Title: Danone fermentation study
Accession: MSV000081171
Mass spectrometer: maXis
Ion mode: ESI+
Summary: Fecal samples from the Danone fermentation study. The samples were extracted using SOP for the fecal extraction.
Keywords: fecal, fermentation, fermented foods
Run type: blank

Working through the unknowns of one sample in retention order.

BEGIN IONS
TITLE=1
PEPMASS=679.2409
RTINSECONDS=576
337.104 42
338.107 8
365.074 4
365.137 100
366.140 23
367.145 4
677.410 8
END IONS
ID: Tentative composition C35H35N8O5S+. This scan alone may not settle the call.
Chance of each structure for C35H34N8O5S [M+H]+: 13% [C-]#[N+]C(=Cc1cc2c(s1)-c1ccc(N(C)CCOC(=O)NCc3ccc(COc4nc(N)nc5nc[nH]c45)cc3)cc1C2(C)C)C(=O)OC | 7% COC(=O)C(C#N)=Cc1cc2c(s1)-c1ccc(N(C)CCOC(=O)NCc3ccc(COc4nc(N)nc5nc[nH]c45)cc3)cc1C2(C)C | 80% not listed

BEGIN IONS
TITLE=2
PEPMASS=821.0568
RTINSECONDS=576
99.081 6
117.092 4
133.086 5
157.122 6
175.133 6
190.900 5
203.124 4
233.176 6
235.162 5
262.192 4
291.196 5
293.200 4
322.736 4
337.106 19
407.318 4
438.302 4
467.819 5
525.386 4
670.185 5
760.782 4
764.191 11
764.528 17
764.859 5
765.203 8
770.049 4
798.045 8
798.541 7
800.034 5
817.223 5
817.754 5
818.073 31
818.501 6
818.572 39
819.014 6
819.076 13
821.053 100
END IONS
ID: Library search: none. Formula: undetermined. Low-mass fragments fit 133.086 C6H13O3+, 99.081 C6H11O+.

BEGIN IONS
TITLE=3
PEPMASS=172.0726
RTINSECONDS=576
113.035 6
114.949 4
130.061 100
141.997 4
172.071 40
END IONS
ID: Ion C6H10N3O3+, likely [M+H]+ of C6H9N3O3; structure open. This scan alone may not settle the call.
Peak formulas, by exact mass: 172.071 precursor | 130.061 C4H8N3O2+ (loss of C2H2O) | 113.035 C4H5N2O2+ (loss of C2H5NO)

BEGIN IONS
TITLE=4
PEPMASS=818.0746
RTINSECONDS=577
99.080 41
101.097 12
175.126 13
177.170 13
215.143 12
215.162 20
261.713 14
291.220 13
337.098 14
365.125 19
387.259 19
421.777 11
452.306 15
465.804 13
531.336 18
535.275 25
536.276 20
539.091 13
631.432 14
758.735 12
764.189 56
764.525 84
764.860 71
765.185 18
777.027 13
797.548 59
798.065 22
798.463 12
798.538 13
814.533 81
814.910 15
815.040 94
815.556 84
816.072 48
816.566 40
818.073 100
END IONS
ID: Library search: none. Formula: undetermined. Precursor loses HF to 798.065. Low-mass fragments fit 101.097 C6H13O+, 99.080 C6H11O+.

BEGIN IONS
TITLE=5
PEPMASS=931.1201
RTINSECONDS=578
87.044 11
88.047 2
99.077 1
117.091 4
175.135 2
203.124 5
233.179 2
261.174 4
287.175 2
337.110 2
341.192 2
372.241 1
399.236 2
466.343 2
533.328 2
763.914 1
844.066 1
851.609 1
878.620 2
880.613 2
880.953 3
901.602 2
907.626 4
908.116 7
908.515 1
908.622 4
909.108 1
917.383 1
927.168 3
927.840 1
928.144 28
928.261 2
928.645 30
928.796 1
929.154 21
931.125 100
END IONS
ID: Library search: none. Formula: undetermined. Low-mass fragments fit 117.091 C6H13O2+, 87.044 C4H7O2+.

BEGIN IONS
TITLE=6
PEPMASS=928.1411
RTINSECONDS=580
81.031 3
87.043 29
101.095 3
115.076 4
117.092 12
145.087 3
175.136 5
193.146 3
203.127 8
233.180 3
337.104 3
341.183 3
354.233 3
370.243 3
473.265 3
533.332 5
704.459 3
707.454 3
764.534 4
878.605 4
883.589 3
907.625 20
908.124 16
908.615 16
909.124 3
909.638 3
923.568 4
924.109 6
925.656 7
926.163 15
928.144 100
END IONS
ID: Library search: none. Formula: undetermined. Low-mass fragments fit 145.087 C7H13O3+, 117.092 C6H13O2+, 87.043 C4H7O2+.

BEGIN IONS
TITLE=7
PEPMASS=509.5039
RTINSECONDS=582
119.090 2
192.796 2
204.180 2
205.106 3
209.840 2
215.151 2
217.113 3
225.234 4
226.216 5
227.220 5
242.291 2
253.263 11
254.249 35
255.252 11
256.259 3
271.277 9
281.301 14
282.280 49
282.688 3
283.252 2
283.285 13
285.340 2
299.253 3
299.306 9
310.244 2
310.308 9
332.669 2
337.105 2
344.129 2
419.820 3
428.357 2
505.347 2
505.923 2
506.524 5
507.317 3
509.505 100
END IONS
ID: Composition C32H65N2O2+; not identified further. This scan alone may not settle the call.

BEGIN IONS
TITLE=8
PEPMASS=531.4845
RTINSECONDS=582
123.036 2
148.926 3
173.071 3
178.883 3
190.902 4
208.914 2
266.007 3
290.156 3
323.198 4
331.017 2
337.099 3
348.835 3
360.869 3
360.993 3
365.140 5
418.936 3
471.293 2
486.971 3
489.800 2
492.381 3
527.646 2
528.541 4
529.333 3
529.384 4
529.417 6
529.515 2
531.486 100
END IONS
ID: Tentative composition C32H64N2NaO2+. Another ion of the same compound would help confirm this.

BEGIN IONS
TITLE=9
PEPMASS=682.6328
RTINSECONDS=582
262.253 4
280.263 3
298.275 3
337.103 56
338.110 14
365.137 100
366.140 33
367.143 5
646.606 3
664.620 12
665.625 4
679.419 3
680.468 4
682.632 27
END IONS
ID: Composition C42H84NO5+; not identified further.

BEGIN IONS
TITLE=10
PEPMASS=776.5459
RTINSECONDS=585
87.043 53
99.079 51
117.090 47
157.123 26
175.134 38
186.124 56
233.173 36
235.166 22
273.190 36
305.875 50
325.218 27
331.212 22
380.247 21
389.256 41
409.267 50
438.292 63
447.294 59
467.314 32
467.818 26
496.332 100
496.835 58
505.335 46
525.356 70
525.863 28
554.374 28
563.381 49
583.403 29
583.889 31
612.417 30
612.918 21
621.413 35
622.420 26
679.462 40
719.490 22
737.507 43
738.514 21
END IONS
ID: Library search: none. Formula: undetermined. Low-mass fragments fit 157.123 C9H17O2+, 87.043 C4H7O2+.

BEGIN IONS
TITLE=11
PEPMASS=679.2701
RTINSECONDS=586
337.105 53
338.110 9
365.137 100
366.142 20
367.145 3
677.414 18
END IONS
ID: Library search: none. Tentative formulas, best first: C32H43N2O14+, score 0.10.

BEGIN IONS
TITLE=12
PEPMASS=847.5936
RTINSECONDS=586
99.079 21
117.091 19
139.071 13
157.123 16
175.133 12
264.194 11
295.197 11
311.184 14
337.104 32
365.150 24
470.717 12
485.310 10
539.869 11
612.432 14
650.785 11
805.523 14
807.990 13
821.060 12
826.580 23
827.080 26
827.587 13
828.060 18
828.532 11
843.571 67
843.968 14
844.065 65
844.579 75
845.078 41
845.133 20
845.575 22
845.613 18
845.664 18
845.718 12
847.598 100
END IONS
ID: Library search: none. Formula: undetermined. Precursor loses HF to 827.587. Low-mass fragments fit 117.091 C6H13O2+.

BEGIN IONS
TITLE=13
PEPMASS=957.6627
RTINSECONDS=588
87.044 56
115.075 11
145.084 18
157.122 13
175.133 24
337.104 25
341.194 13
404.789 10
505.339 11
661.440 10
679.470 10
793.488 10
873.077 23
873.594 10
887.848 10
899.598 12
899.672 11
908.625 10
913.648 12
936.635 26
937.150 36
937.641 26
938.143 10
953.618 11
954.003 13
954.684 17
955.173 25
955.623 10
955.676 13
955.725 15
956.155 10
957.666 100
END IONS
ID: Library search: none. Formula: undetermined. Low-mass fragments fit 115.075 C6H11O2+, 87.044 C4H7O2+.

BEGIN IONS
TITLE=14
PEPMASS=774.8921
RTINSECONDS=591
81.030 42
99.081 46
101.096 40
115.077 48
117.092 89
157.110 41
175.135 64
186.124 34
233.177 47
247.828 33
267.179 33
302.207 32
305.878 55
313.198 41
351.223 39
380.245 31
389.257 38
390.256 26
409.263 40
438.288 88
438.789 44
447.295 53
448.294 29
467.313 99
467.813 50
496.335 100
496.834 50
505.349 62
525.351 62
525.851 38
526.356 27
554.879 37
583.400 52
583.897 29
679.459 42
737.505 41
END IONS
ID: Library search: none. Formula: undetermined. Low-mass fragments fit 117.092 C6H13O2+, 101.096 C6H13O+, 99.081 C6H11O+.

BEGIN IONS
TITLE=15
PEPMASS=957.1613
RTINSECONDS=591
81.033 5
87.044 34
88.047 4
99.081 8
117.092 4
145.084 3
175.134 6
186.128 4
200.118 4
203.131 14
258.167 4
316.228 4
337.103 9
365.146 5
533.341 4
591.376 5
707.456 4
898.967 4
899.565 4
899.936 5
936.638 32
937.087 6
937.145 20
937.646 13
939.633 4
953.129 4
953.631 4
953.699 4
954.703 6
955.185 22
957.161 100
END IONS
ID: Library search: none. Formula: undetermined. Low-mass fragments fit 99.081 C6H11O+, 87.044 C4H7O2+.

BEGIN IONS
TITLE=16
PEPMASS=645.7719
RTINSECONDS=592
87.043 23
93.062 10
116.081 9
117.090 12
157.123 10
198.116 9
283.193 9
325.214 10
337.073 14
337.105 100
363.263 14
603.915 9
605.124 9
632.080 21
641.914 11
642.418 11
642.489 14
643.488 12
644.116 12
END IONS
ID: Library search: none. Formula: undetermined. Low-mass fragments fit 157.123 C9H17O2+, 116.081 C4H10N3O+, 87.043 C4H7O2+.
